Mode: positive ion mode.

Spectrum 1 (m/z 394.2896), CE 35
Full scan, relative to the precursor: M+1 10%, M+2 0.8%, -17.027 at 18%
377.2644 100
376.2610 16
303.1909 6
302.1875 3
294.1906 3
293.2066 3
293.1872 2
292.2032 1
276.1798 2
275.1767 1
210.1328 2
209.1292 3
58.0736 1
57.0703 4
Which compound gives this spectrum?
Tentative composition C21H37N4O3+. What was isolated is the M+1 isotope of that ion. RT = 1.2 min

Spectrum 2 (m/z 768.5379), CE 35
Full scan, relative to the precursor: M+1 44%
768.5397 8 precursor
467.3505 2
393.2876 6 C21H37N4O3+
385.2707 2
376.2609 100 C21H34N3O3+
302.1865 5
293.1867 3
292.2026 1
209.1293 2
202.1082 2
184.1703 4
123.1176 1
102.0918 8 C5H12NO+
84.0812 2
Which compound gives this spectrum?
Tentatively CC(C)(C)C(=O)Nc1cc(NC(=O)C(C)(C)C)cc(NC(=O)C(C)(C)C)c1 (C21H33N3O3, [2M+NH4]+). Likely class: Benzene and substituted derivatives. Another ion of the same compound would help confirm this. RT = 1.2 min

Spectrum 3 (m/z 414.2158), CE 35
414.2169 64 precursor
135.0810 6 C9H11O+
133.0652 1
119.0862 100 C9H11+
107.0860 4 C8H11+
91.0547 3
69.0339 1
What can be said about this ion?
Tentatively CC(C)(C)C(=O)Nc1cc(NC(=O)C(C)(C)C)cc(NC(=O)C(C)(C)C)c1 (C21H33N3O3, [M+K]+). Likely class: Benzene and substituted derivatives. Another ion of the same compound would help confirm this. RT = 1.2 min

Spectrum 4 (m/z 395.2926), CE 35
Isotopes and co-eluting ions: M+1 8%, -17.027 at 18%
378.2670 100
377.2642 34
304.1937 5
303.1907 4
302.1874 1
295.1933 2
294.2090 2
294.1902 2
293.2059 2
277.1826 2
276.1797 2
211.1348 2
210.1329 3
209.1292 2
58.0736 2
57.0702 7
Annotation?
Tentative composition C21H37N4O3+. What was isolated is the M+2 isotope of that ion. RT = 1.2 min

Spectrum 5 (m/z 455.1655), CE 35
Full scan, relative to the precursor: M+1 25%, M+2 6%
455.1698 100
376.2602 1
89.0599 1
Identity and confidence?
Tentative composition C24H30KO6+. What was isolated is the M+2 isotope of that ion. RT = 1.1 min

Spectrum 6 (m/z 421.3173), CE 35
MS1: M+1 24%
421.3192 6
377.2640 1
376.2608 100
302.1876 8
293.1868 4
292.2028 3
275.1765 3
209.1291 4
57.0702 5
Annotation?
Mass differences fit C2H7N to 376.2608. Tentative formulas, best first: C23H41N4O3+, score 0.87. If right, neutral C23H40N4O3, [M+H]+. If C23H41N4O3+: main product ions: 376.2608 C21H34N3O3+, 57.0702 C4H9+. RT = 1.2 min

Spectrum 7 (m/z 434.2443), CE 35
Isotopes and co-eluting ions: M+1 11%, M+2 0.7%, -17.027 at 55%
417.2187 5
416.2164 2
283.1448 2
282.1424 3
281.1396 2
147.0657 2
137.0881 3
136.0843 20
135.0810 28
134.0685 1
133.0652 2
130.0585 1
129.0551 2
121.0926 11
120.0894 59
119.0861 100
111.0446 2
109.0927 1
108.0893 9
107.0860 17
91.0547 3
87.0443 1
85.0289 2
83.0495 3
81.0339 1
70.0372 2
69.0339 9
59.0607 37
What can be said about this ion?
Tentative formulas, best first: C26H32N3O3+, score 0.86. If right, neutral C26H31N3O3, [M+H]+. If C26H32N3O3+: fragments: 417.2187 C26H29N2O3+, 135.0810 C9H11O+, 119.0861 C9H11+, 107.0860 C8H11+, 69.0339 C4H5O+, 59.0607 C2H7N2+. RT = 1.2 min

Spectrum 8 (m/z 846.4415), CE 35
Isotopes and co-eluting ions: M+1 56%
592.3070 3
550.4934 51
549.4899 57
415.2131 50 C24H31O6+
313.2747 6 C19H37O3+
311.2592 7 C19H35O3+
281.1394 5 C15H21O5+
200.0755 4
199.0721 43
135.0810 25 C9H11O+
129.0552 3
121.1016 4 C9H13+
119.0861 100 C9H11+
116.0348 17 C4H6NO3+
109.1016 4
107.0860 12 C8H11+
97.1016 3
95.0860 9 C7H11+
93.0703 3
85.1016 4
84.0448 3
83.0860 6 C6H11+
81.0703 9 C6H9+
71.0860 5 C5H11+
69.0703 5 C5H9+
69.0338 4
67.0547 7 C5H7+
57.0702 4 C4H9+
Identity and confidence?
Tentative composition C48H64NO12+. Another ion of the same compound would help confirm this. RT = 1.2 min

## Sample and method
Source: Vibrio cholerae
Mass spectrometer: Thermo Fusion Orbitrap
Study design: Vibrio cholerae wild type and mutants lacking (p)ppGpp synthesis/hydrolysis genes and/or dksA were profiled by untargeted metabolomics to understand increased beta-lactam sensitivity. Mutant metabolomes are compared with the wild type N16961 to find changes in cell wall and membrane metabolites.
Material: bacterial cells
Strain: N16961 background
Method: hilic pos
Sample: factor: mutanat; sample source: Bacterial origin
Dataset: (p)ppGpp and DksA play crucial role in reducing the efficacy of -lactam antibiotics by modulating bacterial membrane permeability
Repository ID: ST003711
